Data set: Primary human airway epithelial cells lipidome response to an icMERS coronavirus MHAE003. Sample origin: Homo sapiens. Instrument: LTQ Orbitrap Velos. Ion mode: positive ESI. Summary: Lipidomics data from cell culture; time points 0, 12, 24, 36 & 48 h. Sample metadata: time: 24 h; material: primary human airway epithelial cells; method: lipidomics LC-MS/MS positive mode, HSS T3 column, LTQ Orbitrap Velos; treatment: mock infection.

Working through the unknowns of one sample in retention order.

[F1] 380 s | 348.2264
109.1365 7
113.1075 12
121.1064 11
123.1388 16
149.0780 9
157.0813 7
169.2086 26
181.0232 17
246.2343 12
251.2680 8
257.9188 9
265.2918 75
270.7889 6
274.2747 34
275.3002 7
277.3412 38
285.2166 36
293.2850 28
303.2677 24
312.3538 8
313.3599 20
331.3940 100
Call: Ion formula probably C19H30N3O3+. A better scan would help confirm this.

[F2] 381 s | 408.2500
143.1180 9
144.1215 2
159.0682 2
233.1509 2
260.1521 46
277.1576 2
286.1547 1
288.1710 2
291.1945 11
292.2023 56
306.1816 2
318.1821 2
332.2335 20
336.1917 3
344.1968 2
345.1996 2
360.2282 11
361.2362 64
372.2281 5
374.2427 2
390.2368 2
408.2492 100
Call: Ranked ion formulas (unconfirmed): C21H34N3O5+ 0.22. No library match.

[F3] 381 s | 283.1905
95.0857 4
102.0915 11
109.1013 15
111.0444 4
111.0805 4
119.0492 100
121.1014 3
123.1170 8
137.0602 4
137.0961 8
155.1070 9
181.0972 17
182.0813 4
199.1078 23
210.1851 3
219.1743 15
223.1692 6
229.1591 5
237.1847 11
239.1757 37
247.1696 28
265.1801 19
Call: Ion formula probably C16H27O4+.
Annotated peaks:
  m/z 265.1801 C16H25O3+ (H2O lost)
  m/z 247.1696 C16H23O2+ (2 H2O lost)
  m/z 237.1847 C15H25O2+ (CH2O2 lost)
  m/z 229.1591 C16H21O+ (3 H2O lost)
  m/z 223.1692 C14H23O2+ (C2H4O2 lost)
  m/z 219.1743 C15H23O+ (CH2O2 + H2O lost)
  m/z 155.1070 C9H15O2+ (C7H12O2 lost)
  m/z 137.0961 C9H13O+ (C7H14O3 lost)
  m/z 137.0602 C8H9O2+ (C8H18O2 lost)
  m/z 123.1170 C9H15+ (C7H12O4 lost)
  m/z 119.0492 C8H7O+ (C8H20O3 lost)
  m/z 111.0805 C7H11O+ (C9H16O3 lost)
  m/z 111.0444 C6H7O2+ (C10H20O2 lost)
  m/z 109.1013 C8H13+ (C8H14O4 lost)

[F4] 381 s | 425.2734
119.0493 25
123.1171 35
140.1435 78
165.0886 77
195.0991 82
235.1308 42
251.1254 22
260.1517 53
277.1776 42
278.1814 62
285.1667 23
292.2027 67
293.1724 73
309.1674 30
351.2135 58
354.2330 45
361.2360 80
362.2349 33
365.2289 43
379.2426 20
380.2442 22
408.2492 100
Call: Mass differences fit NH3 to 408.2492. Fragments with one fitting formula: 140.1435 C9H18N+, 123.1171 C9H15+. Ranked ion formulas (unconfirmed): C21H37N4O5+ 0.21. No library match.

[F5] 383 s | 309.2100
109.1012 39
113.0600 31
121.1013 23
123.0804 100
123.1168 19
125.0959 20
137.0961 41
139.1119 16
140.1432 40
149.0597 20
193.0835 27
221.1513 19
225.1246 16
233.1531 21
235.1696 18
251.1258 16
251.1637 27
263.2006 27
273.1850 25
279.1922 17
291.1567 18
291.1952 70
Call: Fragments with one fitting formula: 140.1432 C9H18N+, 123.1168 C9H15+, 121.1013 C9H13+, 109.1012 C8H13+. No confident formula. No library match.

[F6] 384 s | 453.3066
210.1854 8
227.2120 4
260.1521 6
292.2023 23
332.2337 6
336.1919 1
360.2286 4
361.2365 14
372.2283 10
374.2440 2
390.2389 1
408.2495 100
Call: Mass differences fit C2H7N to 408.2495. Ranked ion formulas (unconfirmed): C23H41N4O5+ 0.17. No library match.

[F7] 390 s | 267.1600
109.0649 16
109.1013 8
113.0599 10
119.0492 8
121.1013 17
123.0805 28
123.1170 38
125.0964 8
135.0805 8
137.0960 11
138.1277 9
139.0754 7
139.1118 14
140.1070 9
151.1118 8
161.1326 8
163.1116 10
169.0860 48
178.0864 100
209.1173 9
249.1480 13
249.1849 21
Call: Ion formula probably C15H23O4+.
Annotated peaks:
  m/z 249.1480 C15H21O3+ (H2O lost)
  m/z 209.1173 C12H17O3+ (C3H6O lost)
  m/z 169.0860 C9H13O3+ (C6H10O lost)
  m/z 163.1116 C11H15O+ (C4H8O3 lost)
  m/z 161.1326 C12H17+ (C3H6O4 lost)
  m/z 151.1118 C10H15O+ (C5H8O3 lost)
  m/z 139.1118 C9H15O+ (C6H8O3 lost)
  m/z 139.0754 C8H11O2+ (C7H12O2 lost)
  m/z 137.0960 C9H13O+ (C6H10O3 lost)
  m/z 135.0805 C9H11O+ (C6H12O3 lost)
  m/z 125.0964 C8H13O+ (C7H10O3 lost)
  m/z 123.1170 C9H15+ (C6H8O4 lost)
  m/z 123.0805 C8H11O+ (C7H12O3 lost)
  m/z 121.1013 C9H13+ (C6H10O4 lost)
  m/z 119.0492 C8H7O+ (C7H16O3 lost)
  m/z 113.0599 C6H9O2+ (C9H14O2 lost)
  m/z 109.1013 C8H13+ (C7H10O4 lost)
  m/z 109.0649 C7H9O+ (C8H14O3 lost)

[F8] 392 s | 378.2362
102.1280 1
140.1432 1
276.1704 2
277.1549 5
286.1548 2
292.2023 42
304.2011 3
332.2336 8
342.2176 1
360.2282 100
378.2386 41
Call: C20H32N3O4+; most likely C20H31N3O4 as [M+H]+. No structure assigned.
Annotated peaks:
  m/z 378.2386 C20H32N3O4+ precursor
  m/z 360.2282 C20H30N3O3+ (H2O lost)
  m/z 332.2336 C19H30N3O2+ (CH2O2 lost)
  m/z 292.2023 C16H26N3O2+ (C4H6O2 lost)
  m/z 277.1549 C15H21N2O3+ (C5H11NO lost)
Chance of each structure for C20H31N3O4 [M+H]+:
  0.15 CC(C)(C)C(=O)Nc1cc(NC(=O)C(C)(C)C)cc(NC(=O)C(C)(C)O)c1 (in silico)
  0.85 none of these

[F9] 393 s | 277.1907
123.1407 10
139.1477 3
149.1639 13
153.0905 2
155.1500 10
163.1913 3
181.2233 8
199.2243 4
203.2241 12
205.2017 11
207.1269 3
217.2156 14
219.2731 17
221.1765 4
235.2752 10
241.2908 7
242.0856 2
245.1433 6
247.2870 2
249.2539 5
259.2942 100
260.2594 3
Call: Ion formula probably C16H25N2O2+. A better scan would help confirm this. Much of the strong signal is not assigned to this ion.

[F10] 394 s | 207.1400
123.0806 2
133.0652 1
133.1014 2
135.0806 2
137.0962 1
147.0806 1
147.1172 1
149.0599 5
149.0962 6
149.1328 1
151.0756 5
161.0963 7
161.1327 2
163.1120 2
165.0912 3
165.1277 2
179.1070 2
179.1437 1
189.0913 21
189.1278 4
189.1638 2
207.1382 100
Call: Composition C13H19O2+; not identified further.
Annotated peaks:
  m/z 207.1382 C13H19O2+ precursor
  m/z 189.1278 C13H17O+ (H2O lost)
  m/z 179.1437 C12H19O+ (CO lost)
  m/z 179.1070 C11H15O2+ (C2H4 lost)
  m/z 165.1277 C11H17O+ (C2H2O lost)
  m/z 165.0912 C10H13O2+ (C3H6 lost)
  m/z 163.1120 C11H15O+ (C2H4O lost)
  m/z 161.1327 C12H17+ (CH2O2 lost)
  m/z 161.0963 C11H13O+ (C2H6O lost)
  m/z 151.0756 C9H11O2+ (C4H8 lost)
  m/z 149.1328 C11H17+ (C2H2O2 lost)
  m/z 149.0962 C10H13O+ (C3H6O lost)
  m/z 149.0599 C9H9O2+ (C4H10 lost)
  m/z 147.1172 C11H15+ (C2H4O2 lost)
  m/z 147.0806 C10H11O+ (C3H8O lost)
  m/z 137.0962 C9H13O+ (C4H6O lost)
  m/z 135.0806 C9H11O+ (C4H8O lost)
  m/z 133.1014 C10H13+ (C3H6O2 lost)
  m/z 133.0652 C9H9O+ (C4H10O lost)
  m/z 123.0806 C8H11O+ (C5H8O lost)

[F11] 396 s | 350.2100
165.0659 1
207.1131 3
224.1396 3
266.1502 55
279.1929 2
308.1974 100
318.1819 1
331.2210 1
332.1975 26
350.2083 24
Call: C18H28N3O4+; most likely C18H27N3O4 as [M+H]+. No structure assigned.
Annotated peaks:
  m/z 350.2083 C18H28N3O4+ precursor
  m/z 332.1975 C18H26N3O3+ (H2O lost)
  m/z 308.1974 C16H26N3O3+ (C2H2O lost)
  m/z 266.1502 C13H20N3O3+ (C5H8O lost)

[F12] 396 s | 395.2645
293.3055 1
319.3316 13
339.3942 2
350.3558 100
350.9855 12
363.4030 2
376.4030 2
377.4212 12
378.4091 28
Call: Ion formula probably C20H35N4O4+. Much of the strong signal is not assigned to this ion.

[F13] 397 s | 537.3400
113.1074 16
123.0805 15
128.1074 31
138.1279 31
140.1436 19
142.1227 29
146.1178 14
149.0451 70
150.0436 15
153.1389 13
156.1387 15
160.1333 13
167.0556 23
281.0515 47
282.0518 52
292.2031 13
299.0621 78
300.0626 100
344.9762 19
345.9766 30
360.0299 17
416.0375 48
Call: Fragments with one fitting formula: 153.1389 C9H17N2+, 140.1436 C9H18N+, 138.1279 C9H16N+, 113.1074 C6H13N2+. No confident formula. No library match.

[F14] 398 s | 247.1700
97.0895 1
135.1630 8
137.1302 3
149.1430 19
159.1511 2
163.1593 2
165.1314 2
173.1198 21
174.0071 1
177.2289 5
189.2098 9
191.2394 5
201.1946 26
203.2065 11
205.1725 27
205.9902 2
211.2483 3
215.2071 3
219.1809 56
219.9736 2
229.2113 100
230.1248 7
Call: Ion formula probably C16H23O2+. A better scan would help confirm this. Much of the strong signal is not assigned to this ion.

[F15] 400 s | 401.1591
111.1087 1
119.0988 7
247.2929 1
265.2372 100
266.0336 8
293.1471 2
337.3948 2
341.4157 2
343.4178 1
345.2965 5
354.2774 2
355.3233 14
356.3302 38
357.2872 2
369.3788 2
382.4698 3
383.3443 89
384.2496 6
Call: Ion formula probably C22H25O7+. A better scan would help confirm this. Much of the strong signal is not assigned to this ion.
